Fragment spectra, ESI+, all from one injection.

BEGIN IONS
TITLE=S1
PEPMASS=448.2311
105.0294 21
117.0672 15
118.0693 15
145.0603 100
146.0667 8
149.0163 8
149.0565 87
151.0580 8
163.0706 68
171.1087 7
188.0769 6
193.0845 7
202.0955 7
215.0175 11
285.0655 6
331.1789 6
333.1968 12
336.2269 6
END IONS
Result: Best ion formula, uncertain: C24H34NO7+. This scan alone may not settle the call. Some main peaks are unassigned, so the spectrum may be mixed. RT 6.3 min.

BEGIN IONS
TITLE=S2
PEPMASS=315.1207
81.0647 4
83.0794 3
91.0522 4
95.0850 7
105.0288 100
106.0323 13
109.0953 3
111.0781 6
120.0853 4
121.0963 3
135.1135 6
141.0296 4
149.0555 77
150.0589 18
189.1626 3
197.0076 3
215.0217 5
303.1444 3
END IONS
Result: Composition C18H19O5+; not identified further. This scan alone may not settle the call. Some main peaks are unassigned, so the spectrum may be mixed. RT 7.2 min.

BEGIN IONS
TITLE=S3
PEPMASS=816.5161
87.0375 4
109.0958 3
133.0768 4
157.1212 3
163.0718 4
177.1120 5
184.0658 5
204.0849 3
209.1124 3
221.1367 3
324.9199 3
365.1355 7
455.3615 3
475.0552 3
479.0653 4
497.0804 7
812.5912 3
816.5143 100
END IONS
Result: Best ion formula, uncertain: C46H75NO9P+. This scan alone may not settle the call. RT 7.2 min.

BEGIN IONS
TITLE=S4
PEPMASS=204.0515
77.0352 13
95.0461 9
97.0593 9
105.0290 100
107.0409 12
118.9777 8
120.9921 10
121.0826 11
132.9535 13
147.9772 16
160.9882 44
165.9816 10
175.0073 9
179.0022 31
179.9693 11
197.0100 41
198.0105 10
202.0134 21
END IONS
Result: Likely calcium adduct ion: CaC4H15NO4Na+. (p = 0.52). RT 6.4 min.

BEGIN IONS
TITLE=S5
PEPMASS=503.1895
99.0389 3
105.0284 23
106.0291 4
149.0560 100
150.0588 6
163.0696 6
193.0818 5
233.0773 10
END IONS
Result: Composition C26H31O10+; not identified further. This scan alone may not settle the call. Some main peaks are unassigned, so the spectrum may be mixed. RT 6.5 min.

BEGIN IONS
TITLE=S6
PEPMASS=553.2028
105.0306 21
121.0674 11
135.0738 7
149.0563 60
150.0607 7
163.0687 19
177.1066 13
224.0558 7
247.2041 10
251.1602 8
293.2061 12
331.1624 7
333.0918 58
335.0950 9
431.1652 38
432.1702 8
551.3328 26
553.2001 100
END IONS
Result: Best ion formula, uncertain: C28H34NaO10+. (p = 0.79). RT 7.1 min.
Peak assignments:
105.0306 C5H6NaO+
149.0563 C7H10NaO2+
247.2041 C17H27O+
251.1602 C13H24NaO3+
333.0918 C15H18NaO7+
431.1652 C21H28NaO8+
553.2001 precursor

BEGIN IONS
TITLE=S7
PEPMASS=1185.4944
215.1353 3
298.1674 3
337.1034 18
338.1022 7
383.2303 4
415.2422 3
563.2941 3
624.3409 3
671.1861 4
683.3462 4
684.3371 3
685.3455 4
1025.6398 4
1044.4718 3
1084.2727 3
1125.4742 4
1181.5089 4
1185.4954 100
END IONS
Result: Losses from the precursor: C2H4O2 to 1125.4742, C2H8NO4P to 1044.4718. RT 6.4 min.

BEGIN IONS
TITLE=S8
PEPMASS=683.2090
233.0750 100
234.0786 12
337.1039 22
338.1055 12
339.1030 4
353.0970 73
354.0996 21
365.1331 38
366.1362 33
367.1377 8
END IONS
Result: Best ion formula, uncertain: C36H36NaO12+. Another ion of the same compound would help confirm this. (p = 0.55). RT 6.6 min.
Peak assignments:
337.1039 C18H18NaO5+
339.1030 C14H20NaO8+
353.0970 C18H18NaO6+

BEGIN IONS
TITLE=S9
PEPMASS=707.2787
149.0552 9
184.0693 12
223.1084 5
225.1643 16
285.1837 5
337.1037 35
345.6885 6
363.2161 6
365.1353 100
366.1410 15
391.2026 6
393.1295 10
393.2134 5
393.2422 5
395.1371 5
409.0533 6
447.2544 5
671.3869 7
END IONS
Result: Best ion formula, uncertain: C40H44NaO10+. This scan alone may not settle the call. (p = 0.80). RT 6.3 min.
Peak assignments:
223.1084 C14H16NaO+
225.1643 C17H21+
285.1837 C19H25O2+
337.1037 C18H18NaO5+
363.2161 C21H31O5+
365.1353 C20H22NaO5+
393.1295 C21H22NaO6+
393.2422 C26H33O3+

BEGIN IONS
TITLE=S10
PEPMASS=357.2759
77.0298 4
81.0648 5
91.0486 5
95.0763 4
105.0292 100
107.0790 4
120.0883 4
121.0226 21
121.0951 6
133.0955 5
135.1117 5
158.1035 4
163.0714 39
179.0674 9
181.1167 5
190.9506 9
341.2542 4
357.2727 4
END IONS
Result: Best ion formula, uncertain: C24H37O2+. This scan alone may not settle the call. Some main peaks are unassigned, so the spectrum may be mixed. RT 6.3 min.

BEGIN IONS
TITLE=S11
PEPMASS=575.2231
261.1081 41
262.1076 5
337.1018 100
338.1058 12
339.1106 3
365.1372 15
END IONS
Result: Best ion formula, uncertain: C31H36NaO9+. RT 6.5 min.

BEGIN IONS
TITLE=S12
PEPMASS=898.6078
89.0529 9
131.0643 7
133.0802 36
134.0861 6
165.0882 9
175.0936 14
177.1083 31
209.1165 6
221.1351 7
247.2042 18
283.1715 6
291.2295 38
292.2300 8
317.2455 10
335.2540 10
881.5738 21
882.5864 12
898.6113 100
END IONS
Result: Best ion formula, uncertain: C45H88NO16+. This scan alone may not settle the call. RT 7.1 min.

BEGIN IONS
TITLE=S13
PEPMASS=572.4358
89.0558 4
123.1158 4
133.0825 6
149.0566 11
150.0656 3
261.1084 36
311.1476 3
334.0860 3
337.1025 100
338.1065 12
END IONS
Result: Best ion formula, uncertain: C28H62NO10+. This spectrum alone may not be enough to confirm it. Some main peaks are unassigned, so the spectrum may be mixed. RT 6.4 min.

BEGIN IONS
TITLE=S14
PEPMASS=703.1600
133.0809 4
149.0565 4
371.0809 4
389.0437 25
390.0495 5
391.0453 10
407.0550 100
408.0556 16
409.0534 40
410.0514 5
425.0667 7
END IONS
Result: Ranked ion formulas (unconfirmed): C28H35N2O17S+ 0.10. RT 6.4 min.

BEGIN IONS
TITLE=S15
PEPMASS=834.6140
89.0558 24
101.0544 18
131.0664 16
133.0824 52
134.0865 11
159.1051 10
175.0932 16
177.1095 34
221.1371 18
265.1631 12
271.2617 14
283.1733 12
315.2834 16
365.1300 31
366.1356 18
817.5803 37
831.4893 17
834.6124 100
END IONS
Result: Best ion formula, uncertain: C41H88NO15+. This scan alone may not settle the call. RT 7.2 min.

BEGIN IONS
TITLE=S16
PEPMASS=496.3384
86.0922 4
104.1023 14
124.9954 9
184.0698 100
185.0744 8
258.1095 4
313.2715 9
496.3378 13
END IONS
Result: Composition C24H51NO7P+; not identified further. This scan alone may not settle the call. RT 6.7 min.

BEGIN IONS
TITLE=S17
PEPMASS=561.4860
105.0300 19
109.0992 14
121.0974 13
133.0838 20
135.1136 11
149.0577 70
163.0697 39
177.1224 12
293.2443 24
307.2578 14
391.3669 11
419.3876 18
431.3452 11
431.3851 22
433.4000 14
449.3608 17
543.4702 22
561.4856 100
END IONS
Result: Composition C36H65O4+; not identified further. This scan alone may not settle the call. Some main peaks are unassigned, so the spectrum may be mixed. RT 7.2 min.

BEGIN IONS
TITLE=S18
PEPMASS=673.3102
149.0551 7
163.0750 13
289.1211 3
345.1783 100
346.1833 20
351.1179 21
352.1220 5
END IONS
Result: Ranked ion formulas (unconfirmed): C38H45N2O9+ 0.08. RT 6.7 min.

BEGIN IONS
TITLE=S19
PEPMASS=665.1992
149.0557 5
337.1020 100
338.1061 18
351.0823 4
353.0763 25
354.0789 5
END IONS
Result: Ranked ion formulas (unconfirmed): C24H38N2NaO18+ 0.26. RT 6.4 min.

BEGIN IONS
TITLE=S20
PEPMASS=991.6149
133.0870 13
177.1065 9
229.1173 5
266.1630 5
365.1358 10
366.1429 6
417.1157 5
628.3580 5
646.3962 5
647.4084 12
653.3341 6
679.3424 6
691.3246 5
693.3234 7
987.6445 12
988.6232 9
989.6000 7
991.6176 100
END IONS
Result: Best ion formula, uncertain: C49H92NaO18+. Another ion of the same compound would help confirm this. RT 7.1 min.

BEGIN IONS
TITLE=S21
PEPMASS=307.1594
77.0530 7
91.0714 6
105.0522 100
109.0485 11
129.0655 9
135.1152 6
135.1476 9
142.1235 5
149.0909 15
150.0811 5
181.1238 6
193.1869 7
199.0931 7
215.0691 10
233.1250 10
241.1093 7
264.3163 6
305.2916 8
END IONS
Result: Small ions: 149.0909 C5H13N2O3+, 129.0655 C5H9N2O2+. RT 6.8 min.

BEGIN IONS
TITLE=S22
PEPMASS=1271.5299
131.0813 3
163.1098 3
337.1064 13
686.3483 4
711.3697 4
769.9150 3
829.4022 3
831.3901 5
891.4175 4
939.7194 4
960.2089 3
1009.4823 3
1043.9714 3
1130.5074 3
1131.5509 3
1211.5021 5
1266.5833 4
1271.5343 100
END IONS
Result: Losses from the precursor: C2H8NO4P to 1130.5074. Small ions: 131.0813 C5H11N2O2+. RT 6.5 min.

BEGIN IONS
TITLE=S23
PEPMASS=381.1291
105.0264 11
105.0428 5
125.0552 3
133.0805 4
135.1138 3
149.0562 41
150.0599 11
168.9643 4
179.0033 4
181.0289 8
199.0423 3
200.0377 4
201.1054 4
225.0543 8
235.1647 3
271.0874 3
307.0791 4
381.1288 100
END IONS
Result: Best ion formula, uncertain: C20H22NaO6+. (p = 0.57). RT 6.4 min.
Peak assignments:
149.0562 C7H10NaO2+
225.0543 C14H9O3+
381.1288 precursor

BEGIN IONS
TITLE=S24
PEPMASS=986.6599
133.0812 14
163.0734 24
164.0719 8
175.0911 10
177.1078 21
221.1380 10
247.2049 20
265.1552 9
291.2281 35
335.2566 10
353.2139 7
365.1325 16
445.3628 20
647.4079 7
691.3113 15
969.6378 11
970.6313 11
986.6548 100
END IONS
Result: Best ion formula, uncertain: C49H96NO18+. This scan alone may not settle the call. RT 7.1 min.

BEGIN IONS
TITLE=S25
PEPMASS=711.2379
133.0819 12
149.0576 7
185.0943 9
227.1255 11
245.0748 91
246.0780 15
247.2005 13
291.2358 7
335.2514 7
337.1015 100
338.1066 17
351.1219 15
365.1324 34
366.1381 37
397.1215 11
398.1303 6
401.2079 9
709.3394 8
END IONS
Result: Best ion formula, uncertain: C38H40NaO12+. This scan alone may not settle the call. (p = 0.76). RT 6.7 min.
Peak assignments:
149.0576 C7H10NaO2+
227.1255 C10H20NaO4+
351.1219 C21H19O5+
365.1324 C29H17+

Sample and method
Organism or sample type: Homo sapiens
MS platform: maXis
Study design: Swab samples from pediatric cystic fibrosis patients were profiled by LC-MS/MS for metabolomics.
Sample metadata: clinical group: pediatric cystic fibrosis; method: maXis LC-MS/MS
Project: Pediatric CF samples
